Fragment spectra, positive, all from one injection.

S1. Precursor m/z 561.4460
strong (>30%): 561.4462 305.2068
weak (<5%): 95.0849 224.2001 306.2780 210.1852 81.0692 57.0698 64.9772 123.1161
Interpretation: C33H62NaO5+; most likely C33H62O5 as [M+Na]+. No structure assigned. Elutes at 13.5 min.
Assigned peaks: 305.2068 C17H30NaO3+ | 561.4462 C33H62NaO5+ precursor

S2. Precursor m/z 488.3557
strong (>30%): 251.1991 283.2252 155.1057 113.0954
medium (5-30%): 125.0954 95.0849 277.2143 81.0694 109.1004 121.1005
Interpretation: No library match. Formula candidates: C26H50NO7+ 0.83. Assuming C26H50NO7+: assigned ions: 283.2252 C17H31O3+, 251.1991 C16H27O2+, 155.1057 C9H15O2+, 125.0954 C8H13O+, 121.1005 C9H13+, 113.0954 C7H13O+, 109.1004 C8H13+, 95.0849 C7H11+, 81.0694 C6H9+. Elutes at 10.4 min.

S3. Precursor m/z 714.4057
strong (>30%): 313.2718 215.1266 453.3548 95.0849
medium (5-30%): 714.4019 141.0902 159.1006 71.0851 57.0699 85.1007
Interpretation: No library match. No confident formula. Fragments with one fitting formula: 159.1006 C8H15O3+, 141.0902 C8H13O2+, 95.0849 C7H11+, 85.1007 C6H13+, 71.0851 C5H11+, 57.0699 C4H9+. Elutes at 10.4 min.

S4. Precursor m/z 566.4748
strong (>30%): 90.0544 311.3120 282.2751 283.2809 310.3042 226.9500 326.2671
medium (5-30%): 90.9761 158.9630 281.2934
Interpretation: Best ion formula, uncertain: C34H64NO5+. The call may need more than this one scan. Much of the strong signal is not assigned to this ion. Elutes at 13.6 min.

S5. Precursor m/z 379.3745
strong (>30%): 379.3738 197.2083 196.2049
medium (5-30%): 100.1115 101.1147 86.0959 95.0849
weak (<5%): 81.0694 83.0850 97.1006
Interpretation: Best ion formula, uncertain: C25H48NO+. What was isolated is the M+1 isotope of that ion. Elutes at 10.2 min.

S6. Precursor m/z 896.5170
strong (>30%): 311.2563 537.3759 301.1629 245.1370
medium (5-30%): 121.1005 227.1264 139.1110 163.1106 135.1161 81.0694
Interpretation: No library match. No confident formula. Fragments with one fitting formula: 163.1106 C11H15O+, 139.1110 C9H15O+, 135.1161 C10H15+, 121.1005 C9H13+, 81.0694 C6H9+. Elutes at 9.9 min.

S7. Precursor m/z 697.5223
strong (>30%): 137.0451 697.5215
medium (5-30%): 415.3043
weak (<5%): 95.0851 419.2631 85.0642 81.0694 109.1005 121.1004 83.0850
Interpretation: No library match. Formula candidates: C41H69N4O5+ 0.11. Fragments with one fitting formula: 137.0451 C5H5N4O+. Elutes at 10.7 min.

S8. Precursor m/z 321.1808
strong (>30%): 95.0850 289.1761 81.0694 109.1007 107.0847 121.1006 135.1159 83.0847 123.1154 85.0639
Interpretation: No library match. No confident formula. Fragments with one fitting formula: 135.1159 C10H15+, 121.1006 C9H13+, 109.1007 C8H13+, 107.0847 C8H11+, 95.0850 C7H11+, 85.0639 C5H9O+, 83.0847 C6H11+, 81.0694 C6H9+. Elutes at 10.5 min.

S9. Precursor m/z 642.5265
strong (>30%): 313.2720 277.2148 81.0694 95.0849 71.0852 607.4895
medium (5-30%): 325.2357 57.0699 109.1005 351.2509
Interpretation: C37H72NO7+; most likely C37H68O7 as [M+NH4]+. No structure assigned. Elutes at 12.6 min.
Assigned peaks: 57.0699 C4H9+ | 71.0852 C5H11+ | 81.0694 C6H9+ | 95.0849 C7H11+ | 109.1005 C8H13+ | 277.2148 C18H29O2+ | 313.2720 C19H37O3+ | 325.2357 C19H33O4+ | 351.2509 C21H35O4+ | 607.4895 C37H67O6+ (H2O + NH3 lost)

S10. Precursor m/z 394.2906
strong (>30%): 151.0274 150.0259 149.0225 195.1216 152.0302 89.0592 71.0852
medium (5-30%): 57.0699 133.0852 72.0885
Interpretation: Best ion formula, uncertain: C21H41NNaO4+. This ion alone may not settle the call. Elutes at 11.9 min.

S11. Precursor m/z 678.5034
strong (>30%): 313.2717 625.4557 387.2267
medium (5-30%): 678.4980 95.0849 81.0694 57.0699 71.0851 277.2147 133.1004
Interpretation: Best ion formula, uncertain: C36H73NO8P+. The call may need more than this one scan. Elutes at 12.5 min.
Assigned peaks: 57.0699 C4H9+ | 71.0851 C5H11+ | 81.0694 C6H9+ | 95.0849 C7H11+ | 133.1004 C10H13+ | 277.2147 C18H29O2+ | 313.2717 C19H37O3+ | 625.4557 C36H66O6P+ (2 H2O + NH3 lost) | 678.4980 C36H73NO8P+ precursor

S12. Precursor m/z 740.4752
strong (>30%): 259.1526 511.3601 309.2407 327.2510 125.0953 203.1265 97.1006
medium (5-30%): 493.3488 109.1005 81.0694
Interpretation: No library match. Formula candidates: C40H72NO7P2+ 0.32. Fragments with one fitting formula: 125.0953 C8H13O+, 109.1005 C8H13+, 97.1006 C7H13+, 81.0694 C6H9+. Elutes at 9.8 min.

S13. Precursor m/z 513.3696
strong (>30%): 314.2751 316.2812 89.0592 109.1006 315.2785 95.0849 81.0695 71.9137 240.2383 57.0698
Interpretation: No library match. No confident formula. Fragments with one fitting formula: 109.1006 C8H13+, 95.0849 C7H11+, 89.0592 C4H9O2+, 81.0695 C6H9+, 57.0698 C4H9+. Possible markers: 89.0592 (polyethylene glycol unit). Elutes at 10.4 min.

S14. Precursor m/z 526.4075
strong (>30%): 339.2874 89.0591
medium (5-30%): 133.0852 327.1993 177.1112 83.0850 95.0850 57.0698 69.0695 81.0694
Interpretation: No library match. Formula candidates: C30H56NO6+ 0.85. Assuming C30H56NO6+: main product ions: 339.2874 C21H39O3+, 95.0850 C7H11+, 83.0850 C6H11+, 81.0694 C6H9+, 69.0695 C5H9+, 57.0698 C4H9+. Elutes at 12.1 min.

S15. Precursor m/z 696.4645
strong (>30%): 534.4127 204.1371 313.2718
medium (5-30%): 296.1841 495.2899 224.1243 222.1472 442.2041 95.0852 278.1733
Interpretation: Best ion formula, uncertain: C38H66NO10+. Elutes at 10.3 min.
Assigned peaks: 95.0852 C7H11+ | 204.1371 C13H18NO+ | 222.1472 C13H20NO2+ | 278.1733 C16H24NO3+ | 296.1841 C16H26NO4+ | 313.2718 C19H37O3+ | 442.2041 C21H32NO9+ | 534.4127 C32H56NO5+

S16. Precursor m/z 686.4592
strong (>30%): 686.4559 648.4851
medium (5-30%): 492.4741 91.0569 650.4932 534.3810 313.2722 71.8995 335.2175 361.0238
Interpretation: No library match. No confident formula. Elutes at 12.5 min.

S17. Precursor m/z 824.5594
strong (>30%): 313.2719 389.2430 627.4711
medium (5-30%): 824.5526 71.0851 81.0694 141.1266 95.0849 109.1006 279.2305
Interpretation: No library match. No confident formula. Fragments with one fitting formula: 141.1266 C9H17O+, 109.1006 C8H13+, 95.0849 C7H11+, 81.0694 C6H9+, 71.0851 C5H11+. Elutes at 12.7 min.

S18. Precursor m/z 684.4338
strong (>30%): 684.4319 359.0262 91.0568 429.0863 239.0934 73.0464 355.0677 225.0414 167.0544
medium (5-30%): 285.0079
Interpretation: Reads as siloxane background ion. Elutes at 11.3 min.

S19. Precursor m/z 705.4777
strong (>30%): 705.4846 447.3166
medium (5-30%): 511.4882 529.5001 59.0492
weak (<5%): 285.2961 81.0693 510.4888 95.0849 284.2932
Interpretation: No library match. No confident formula. Fragments with one fitting formula: 95.0849 C7H11+, 81.0693 C6H9+, 59.0492 C3H7O+. Elutes at 13.4 min.

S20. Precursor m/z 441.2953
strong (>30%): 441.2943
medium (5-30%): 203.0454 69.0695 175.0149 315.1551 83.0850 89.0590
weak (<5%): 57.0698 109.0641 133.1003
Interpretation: Tentatively Diisononyl phthalate, CC(C)CCCCCCOC(=O)c1ccccc1C(=O)OCCCCCCC(C)C or a related isomer (C26H42O4, [M+Na]+). This ion alone may not settle the call. Elutes at 12.2 min.
Assigned peaks: 57.0698 C4H9+ | 69.0695 C5H9+ | 83.0850 C6H11+ | 109.0641 C7H9O+ | 133.1003 C10H13+ | 315.1551 C17H24NaO4+ | 441.2943 C26H42NaO4+ precursor

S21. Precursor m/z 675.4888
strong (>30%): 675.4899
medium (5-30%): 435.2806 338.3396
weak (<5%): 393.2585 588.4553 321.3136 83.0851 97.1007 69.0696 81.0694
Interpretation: Tentatively CC(C)CCCCCCCC=CCCC(=O)OC(CCCCCCCCCCCC(C)C)CC(=O)NCC(=O)NC(CO)C(=O)O or a related isomer (C37H68N2O7, [M+Na]+). Elutes at 13.1 min.
Assigned peaks: 69.0696 C5H9+ | 81.0694 C6H9+ | 83.0851 C6H11+ | 97.1007 C7H13+ | 321.3136 C22H41O+ | 338.3396 C22H44NO+ | 393.2585 C21H38NaO5+ | 435.2806 C22H40N2NaO5+ | 588.4553 C34H63NNaO5+ (C3H5NO2 lost) | 675.4899 C37H68N2NaO7+ precursor
Possible structures for C37H68N2O7 [M+Na]+ (probability): CC(C)CCCCCCCC=CCCC(=O)OC(CCCCCCCCCCCC(C)C)CC(=O)NCC(=O)NC(CO)C(=O)O 0.14 | CCCCCC=CCCCCCCCC(=O)OC(CCCCCCCC)CCCCCCCC(=O)NCC(=O)NC(CO)C(=O)O 0.06 | other 0.80

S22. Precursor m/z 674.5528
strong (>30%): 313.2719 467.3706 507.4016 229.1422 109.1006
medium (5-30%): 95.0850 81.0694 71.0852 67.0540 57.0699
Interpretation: C38H76NO8+; most likely C38H72O8 as [M+NH4]+. No structure assigned. Elutes at 12.2 min.
Assigned peaks: 57.0699 C4H9+ | 67.0540 C5H7+ | 71.0852 C5H11+ | 81.0694 C6H9+ | 95.0850 C7H11+ | 109.1006 C8H13+ | 229.1422 C12H21O4+ | 313.2719 C19H37O3+

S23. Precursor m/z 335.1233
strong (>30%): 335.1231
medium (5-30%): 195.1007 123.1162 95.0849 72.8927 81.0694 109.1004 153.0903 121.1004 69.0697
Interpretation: C19H20NaO4+; most likely C19H20O4 as [M+Na]+. No structure assigned. This ion alone may not settle the call. Elutes at 10.1 min.
Assigned peaks: 69.0697 C5H9+ | 81.0694 C6H9+ | 95.0849 C7H11+ | 109.1004 C8H13+ | 121.1004 C9H13+ | 123.1162 C9H15+ | 153.0903 C9H13O2+ | 195.1007 C11H15O3+ | 335.1231 C19H20NaO4+ precursor

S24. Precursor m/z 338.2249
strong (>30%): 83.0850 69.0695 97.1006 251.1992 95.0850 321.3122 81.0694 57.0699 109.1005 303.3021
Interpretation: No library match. No confident formula. Fragments with one fitting formula: 109.1005 C8H13+, 97.1006 C7H13+, 95.0850 C7H11+, 83.0850 C6H11+, 81.0694 C6H9+, 69.0695 C5H9+, 57.0699 C4H9+. Elutes at 10.6 min.

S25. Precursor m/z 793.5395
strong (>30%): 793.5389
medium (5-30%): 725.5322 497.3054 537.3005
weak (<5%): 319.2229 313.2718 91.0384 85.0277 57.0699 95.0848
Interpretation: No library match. No confident formula. Fragments with one fitting formula: 95.0848 C7H11+, 91.0384 C3H7O3+, 85.0277 C4H5O2+, 57.0699 C4H9+. Elutes at 12.9 min.

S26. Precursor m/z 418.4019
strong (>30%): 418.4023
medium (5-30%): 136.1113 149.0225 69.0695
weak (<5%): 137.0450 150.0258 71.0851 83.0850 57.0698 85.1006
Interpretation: Best ion formula, uncertain: C28H52NO+. Elutes at 11.2 min.
Assigned peaks: 57.0698 C4H9+ | 69.0695 C5H9+ | 71.0851 C5H11+ | 83.0850 C6H11+ | 85.1006 C6H13+ | 136.1113 C9H14N+ | 418.4023 C28H52NO+ precursor

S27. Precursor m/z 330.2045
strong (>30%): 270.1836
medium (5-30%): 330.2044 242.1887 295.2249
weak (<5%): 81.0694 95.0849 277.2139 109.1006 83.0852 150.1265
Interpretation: C20H28NO3+; most likely C20H27NO3 as [M+H]+. No structure assigned. Elutes at 9.6 min.
Assigned peaks: 242.1887 C17H24N+ (C3H4O3 lost) | 270.1836 C18H24NO+ (C2H4O2 lost) | 330.2044 C20H28NO3+ precursor

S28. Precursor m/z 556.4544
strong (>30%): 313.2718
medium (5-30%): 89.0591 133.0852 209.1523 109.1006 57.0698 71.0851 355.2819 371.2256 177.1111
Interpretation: Best ion formula, uncertain: C32H62NO6+. The call may need more than this one scan. Elutes at 12.3 min.
Assigned peaks: 57.0698 C4H9+ | 71.0851 C5H11+ | 109.1006 C8H13+ | 209.1523 C13H21O2+ | 313.2718 C19H37O3+ | 355.2819 C21H39O4+

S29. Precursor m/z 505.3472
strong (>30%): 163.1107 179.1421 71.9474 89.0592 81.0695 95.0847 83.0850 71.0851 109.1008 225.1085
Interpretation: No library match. No confident formula. Fragments with one fitting formula: 163.1107 C11H15O+, 109.1008 C8H13+, 95.0847 C7H11+, 89.0592 C4H9O2+, 83.0850 C6H11+, 81.0695 C6H9+, 71.0851 C5H11+. Possible markers: 89.0592 (polyethylene glycol unit). Elutes at 12.0 min.

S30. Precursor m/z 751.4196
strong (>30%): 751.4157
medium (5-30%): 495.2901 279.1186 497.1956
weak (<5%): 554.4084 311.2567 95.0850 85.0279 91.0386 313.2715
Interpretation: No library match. Formula candidates: C38H64NaO13+ 0.14. Fragments with one fitting formula: 95.0850 C7H11+, 91.0386 C3H7O3+, 85.0279 C4H5O2+. Elutes at 10.8 min.

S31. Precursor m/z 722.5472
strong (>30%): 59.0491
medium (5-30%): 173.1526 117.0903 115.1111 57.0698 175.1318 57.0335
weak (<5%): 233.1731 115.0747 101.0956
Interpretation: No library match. Formula candidates: C49H72NO3+ 0.49; C37H76N3O10+ 0.08. Fragments with one fitting formula: 173.1526 C10H21O2+, 117.0903 C6H13O2+, 115.1111 C7H15O+, 59.0491 C3H7O+, 57.0698 C4H9+, 57.0335 C3H5O+. Elutes at 12.9 min.

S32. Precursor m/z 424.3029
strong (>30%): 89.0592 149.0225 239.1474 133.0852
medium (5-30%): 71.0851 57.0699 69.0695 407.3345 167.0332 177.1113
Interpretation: Best ion formula, uncertain: C24H42NO5+. This ion alone may not settle the call. Elutes at 10.7 min.
Assigned peaks: 57.0699 C4H9+ | 69.0695 C5H9+ | 71.0851 C5H11+ | 149.0225 C8H5O3+ | 167.0332 C8H7O4+

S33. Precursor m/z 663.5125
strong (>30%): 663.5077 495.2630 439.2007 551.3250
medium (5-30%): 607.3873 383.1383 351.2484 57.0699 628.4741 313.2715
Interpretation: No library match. No confident formula. Precursor loses H2O + NH3 to 628.4741. Fragments with one fitting formula: 57.0699 C4H9+. Elutes at 13.2 min.

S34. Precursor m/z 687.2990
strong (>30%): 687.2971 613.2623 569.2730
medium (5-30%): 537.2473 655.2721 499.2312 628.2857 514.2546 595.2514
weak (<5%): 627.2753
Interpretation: Best ion formula, uncertain: C37H43N4O9+. Elutes at 9.9 min.
Assigned peaks: 537.2473 C32H33N4O4+ | 569.2730 C33H37N4O5+ | 595.2514 C34H35N4O6+ (C3H8O3 lost) | 613.2623 C34H37N4O7+ (C3H6O2 lost) | 655.2721 C36H39N4O8+ (CH4O lost) | 687.2971 C37H43N4O9+ precursor

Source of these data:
Source given for the study: environmental samples
Extract: PPL solid-phase extraction
Material: algae extract
Method: laboratory 30
Study: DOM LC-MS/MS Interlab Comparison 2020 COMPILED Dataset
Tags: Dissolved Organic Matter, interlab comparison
